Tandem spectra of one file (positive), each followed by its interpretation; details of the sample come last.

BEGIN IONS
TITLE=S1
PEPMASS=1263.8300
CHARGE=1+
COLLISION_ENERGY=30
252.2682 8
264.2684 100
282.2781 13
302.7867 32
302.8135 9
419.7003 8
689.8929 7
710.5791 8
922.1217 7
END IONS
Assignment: Main product ions: 264.2684 C18H34N+, 252.2682 C17H34N+. [M+H]+ of C65H118N2O21; a weak lead is GM3 d18:1/24:1, CCCCCCCCC=CCCCCCCCCCCCCCC(=O)NC(COC1OC(CO)C(OC2OC(CO)C(O)C(OC3(C(=O)O)CC(O)C(NC(C)=O)C(C(O)C(O)CO)O3)C2O)C(O)C1O)C(O)C=CCCCCCCCCCCCCC or something close to it. It comes off at 13.8 min.
Ranked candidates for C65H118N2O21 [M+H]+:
  GM3 d18:1/24:1, CCCCCCCCC=CCCCCCCCCCCCCCC(=O)NC(COC1OC(CO)C(OC2OC(CO)C(O)C(OC3(C(=O)O)CC(O)C(NC(C)=O)C(C(O)C(O)CO)O3)C2O)C(O)C1O)C(O)C=CCCCCCCCCCCCCC 0.63
  none of these 0.37

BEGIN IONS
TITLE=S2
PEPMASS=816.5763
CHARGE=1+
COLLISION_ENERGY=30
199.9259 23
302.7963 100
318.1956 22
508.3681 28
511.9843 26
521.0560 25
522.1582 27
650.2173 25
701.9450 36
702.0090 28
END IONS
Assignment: Tentative composition C44H83NO10P+. A better scan would help confirm this. Much of the strong signal is not assigned to this ion. It comes off at 13.8 min.

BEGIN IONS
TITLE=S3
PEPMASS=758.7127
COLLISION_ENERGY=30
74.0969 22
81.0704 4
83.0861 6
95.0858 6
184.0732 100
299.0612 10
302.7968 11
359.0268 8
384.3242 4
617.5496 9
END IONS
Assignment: Candidate ion formulas, none certain: C46H97NO4P+ (72% of fragment height). The spectrum may be mixed. It comes off at 13.8 min.

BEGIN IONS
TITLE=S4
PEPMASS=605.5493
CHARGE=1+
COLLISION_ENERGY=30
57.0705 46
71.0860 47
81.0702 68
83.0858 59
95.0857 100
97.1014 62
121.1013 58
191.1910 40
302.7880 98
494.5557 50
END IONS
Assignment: Peaks explained: 121.1013 C9H13+, 97.1014 C7H13+, 95.0857 C7H11+, 83.0858 C6H11+, 81.0702 C6H9+, 71.0860 C5H11+. Tentative composition C39H73O4+. It comes off at 13.8 min.

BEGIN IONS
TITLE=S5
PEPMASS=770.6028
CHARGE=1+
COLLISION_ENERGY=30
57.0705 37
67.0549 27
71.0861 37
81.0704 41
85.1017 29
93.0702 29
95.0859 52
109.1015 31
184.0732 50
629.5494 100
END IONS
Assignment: Unassigned. The spectrum may be mixed. It comes off at 13.8 min.

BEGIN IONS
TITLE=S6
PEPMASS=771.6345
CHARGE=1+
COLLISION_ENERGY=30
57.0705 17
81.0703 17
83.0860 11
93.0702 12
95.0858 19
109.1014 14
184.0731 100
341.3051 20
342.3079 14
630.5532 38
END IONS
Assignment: No confident match or formula. The spectrum may be mixed. It comes off at 13.8 min.

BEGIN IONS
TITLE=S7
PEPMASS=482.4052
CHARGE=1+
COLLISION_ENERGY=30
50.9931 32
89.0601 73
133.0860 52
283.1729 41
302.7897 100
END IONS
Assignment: Tentative composition C25H56NO7+. This spectrum alone may not be enough to confirm it. It comes off at 13.8 min.

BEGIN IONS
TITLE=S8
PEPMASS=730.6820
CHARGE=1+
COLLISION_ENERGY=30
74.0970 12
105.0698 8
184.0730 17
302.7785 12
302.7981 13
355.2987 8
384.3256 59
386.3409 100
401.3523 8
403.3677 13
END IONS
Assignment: Unknown. It comes off at 13.8 min.

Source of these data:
Mass spectrometer: Thermo Q Exactive HF-X Orbitrap
Preparation in this study: Cells treated 24 h, MTBE/methanol lipid extraction with SPLASH LIPIDOMIX internal standard; reversed phase C30 LC, Q Exactive HF-X, polarity switching, MS 200-1400 m/z.
Method: data-dependent MS2, positive mode
Run type: pooled QC
Sample metadata: material: Hep3B Cells; chromatography: Reversed phase; Thermo Accucore C30 (150 x 2.1mm,2.6um)
Study: Hep3B PNPLA3 wild type and PNPLA3(I148M) lipidomics
